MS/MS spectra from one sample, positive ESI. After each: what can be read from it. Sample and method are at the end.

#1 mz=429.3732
peak 71.0860 40 (C5H11+), peak 81.0702 49 (C6H9+), peak 83.0857 30 (C6H11+), peak 84.0447 41, peak 85.1013 30 (C6H13+), peak 93.0700 30 (C7H9+), peak 95.0857 70 (C7H11+), peak 97.1012 26 (C7H13+), peak 105.0699 24 (C8H9+), peak 107.0855 29 (C8H11+), peak 109.1013 37 (C8H13+), peak 111.1168 17 (C8H15+), peak 119.0856 33 (C9H11+), peak 121.1013 29 (C9H13+), peak 123.0807 29 (C8H11O+), peak 123.1171 24 (C9H15+), peak 130.0502 23, peak 130.0654 18, peak 133.1013 34 (C10H13+), peak 135.1171 26 (C10H15+), peak 145.1013 30 (C11H13+), peak 147.1170 27 (C11H15+), peak 149.0963 25 (C10H13O+), peak 157.1016 27 (C12H13+), peak 159.1172 36 (C12H15+), peak 161.1331 19 (C12H17+), peak 163.1122 20 (C11H15O+), peak 165.0913 62 (C10H13O2+), peak 169.0264 20, peak 171.1165 21 (C13H15+), peak 175.1120 40 (C12H15O+), peak 199.1486 20 (C15H19+), peak 229.1598 18 (C16H21O+), peak 393.3520 25 (C29H45+ (2 H2O lost)), peak 411.3628 100 (C29H47O+ (H2O lost)), peak 429.3731 98 (C29H49O2+ precursor)
Interpretation: [M+H]+ of C29H48O2; a weak lead is CCC(CCC(C)C1CCC2C3C(=O)C=C4CC(O)CCC4(C)C3CCC12C)C(C)C or something close to it. Likely class: Steroids and steroid derivatives. RT = 15.5 min.
Structure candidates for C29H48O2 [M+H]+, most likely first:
- CCC(CCC(C)C1CCC2C3C(=O)C=C4CC(O)CCC4(C)C3CCC12C)C(C)C 0.21
- Stigmastane-3,6-dione, CCC(CCC(C)C1CCC2C3CC(=O)C4CC(=O)CCC4(C)C3CCC12C)C(C)C 0.05
- CCC(CCC(C)C1CCC2C3C(C=O)=C4CC(O)CCC4(C)C3CCC12C)C(C)C 0.05
- CCC(CCC(C)C1CCC2C3C(=O)C(=O)C4CCCCC4(C)C3CCC12C)C(C)C 0.04
- CC(C)C(CCO)CCC(C)C1CCC2C3C(=O)C=C4CCCCC4(C)C3CCC12C 0.03
- not listed 0.62

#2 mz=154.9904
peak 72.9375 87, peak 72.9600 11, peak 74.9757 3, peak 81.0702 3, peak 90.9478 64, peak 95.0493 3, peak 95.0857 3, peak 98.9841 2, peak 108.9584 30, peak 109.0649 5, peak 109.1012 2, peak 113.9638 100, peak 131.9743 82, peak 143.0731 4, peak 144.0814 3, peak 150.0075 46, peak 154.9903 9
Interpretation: Likely inorganic or metal-containing ion. RT = 15.6 min

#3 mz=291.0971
peak 115.0543 3, peak 118.0653 7 (C8H8N+), peak 130.0653 99 (C9H8N+), peak 132.0809 27 (C9H10N+), peak 142.0654 6 (C10H8N+), peak 144.0810 5 (C10H10N+), peak 146.0602 20 (C9H8NO+), peak 156.0297 2, peak 156.0810 6 (C11H10N+), peak 157.0767 3, peak 158.0841 4, peak 159.0919 100 (C10H11N2+), peak 160.0760 7 (C10H10NO+), peak 169.0764 3, peak 170.0603 39 (C11H8NO+), peak 181.0768 4, peak 183.0915 7 (C12H11N2+), peak 184.0760 23 (C12H10NO+), peak 185.0712 48 (C11H9N2O+), peak 187.0865 7 (C11H11N2O+), peak 188.0708 56 (C11H10NO2+), peak 199.0871 4 (C12H11N2O+ (C2H4O4 lost)), peak 200.0706 14 (C12H10NO2+ (C2H5NO3 lost)), peak 201.1023 19 (C12H13N2O+ (C2H2O4 lost)), peak 209.0716 3, peak 227.0819 68 (C13H11N2O2+ (CH2O2 + H2O lost)), peak 229.0972 4, peak 231.0769 5 (C12H11N2O3+ (C2H4O2 lost)), peak 245.0923 92 (C13H13N2O3+ (CH2O2 lost)), peak 255.0759 5 (C14H11N2O3+ (2 H2O lost)), peak 273.0866 10 (C14H13N2O4+ (H2O lost))
Interpretation: [M+H]+ of C14H14N2O5; best candidate, uncertain: Malonyltryptophan, O=C(O)CC(=O)NC(Cc1c[nH]c2ccccc12)C(=O)O. Likely class: Carboxylic acids and derivatives. RT = 15.6 min.
Structure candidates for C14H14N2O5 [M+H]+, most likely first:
- Malonyltryptophan, O=C(O)CC(=O)NC(Cc1c[nH]c2ccccc12)C(=O)O 0.52
- not listed 0.48

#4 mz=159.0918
peak 72.9374 2, peak 76.9332 4, peak 90.9476 2, peak 115.0544 6 (C9H7+ (CH4N2 lost)), peak 117.0573 6, peak 117.9596 5, peak 128.9510 5, peak 130.0653 15 (C9H8N+ (CH3N lost)), peak 131.0685 3, peak 132.0809 72 (C9H10N+ (HCN lost)), peak 142.0653 13 (C10H8N+ (NH3 lost)), peak 146.9616 3, peak 153.9559 2, peak 159.0920 100 (C10H11N2+ precursor)
Interpretation: C10H11N2+; most likely C10H10N2 as [M+H]+. No structure assigned. RT = 15.6 min

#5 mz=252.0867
peak 103.0543 4, peak 104.1071 14, peak 118.0653 9 (C8H8N+), peak 120.0809 100 (C8H10N+ phenylalanine immonium), peak 130.0177 4, peak 130.0653 54 (C9H8N+), peak 131.0687 4, peak 136.0620 2, peak 146.0602 18 (C9H8NO+), peak 148.0283 7, peak 150.0075 6, peak 168.0182 2, peak 174.0078 7, peak 186.9916 2, peak 188.0708 26 (C11H10NO2+ (CH2O2 + H2O lost)), peak 192.0182 7, peak 205.0022 3, peak 206.0815 71 (C11H12NO3+ (CH2O2 lost)), peak 217.9979 4
Interpretation: Likely n-carboxyacetyl-d-phenylalanine, O=C(O)CC(=O)NC(Cc1ccccc1)C(=O)O (C12H13NO5, [M+H]+). Likely class: Carboxylic acids and derivatives. RT = 15.6 min.
Structure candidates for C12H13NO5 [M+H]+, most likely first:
- n-carboxyacetyl-d-phenylalanine, O=C(O)CC(=O)NC(Cc1ccccc1)C(=O)O 0.72
- not listed 0.28

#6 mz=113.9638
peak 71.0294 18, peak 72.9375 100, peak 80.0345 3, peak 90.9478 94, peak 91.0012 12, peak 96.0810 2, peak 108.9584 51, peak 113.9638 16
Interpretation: Reads as iron adduct ion (FeC2H4NO+). RT = 15.7 min

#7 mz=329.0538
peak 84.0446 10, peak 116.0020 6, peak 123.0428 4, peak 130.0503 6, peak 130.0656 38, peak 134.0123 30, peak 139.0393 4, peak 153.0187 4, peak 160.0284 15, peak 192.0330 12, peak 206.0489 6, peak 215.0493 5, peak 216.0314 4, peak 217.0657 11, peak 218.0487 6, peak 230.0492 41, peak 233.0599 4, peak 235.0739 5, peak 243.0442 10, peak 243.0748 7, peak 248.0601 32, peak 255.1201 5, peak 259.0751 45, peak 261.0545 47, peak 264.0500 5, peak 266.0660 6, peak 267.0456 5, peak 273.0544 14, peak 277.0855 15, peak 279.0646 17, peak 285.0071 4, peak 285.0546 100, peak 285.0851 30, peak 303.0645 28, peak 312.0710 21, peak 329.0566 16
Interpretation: Best ion formula, uncertain: C14H14KN2O5+. RT = 15.7 min

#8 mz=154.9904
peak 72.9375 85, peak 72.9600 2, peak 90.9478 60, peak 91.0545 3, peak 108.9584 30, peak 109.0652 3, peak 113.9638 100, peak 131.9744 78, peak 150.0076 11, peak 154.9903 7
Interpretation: Likely inorganic or metal-containing ion. RT = 15.7 min

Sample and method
Species: Solanum lycopersicum
MS platform: Q Exactive
Material: Mesocarp
Method: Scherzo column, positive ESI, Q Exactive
Extract: methanol-water (1:1)
Study: Tomato Endophyte Positive Mode
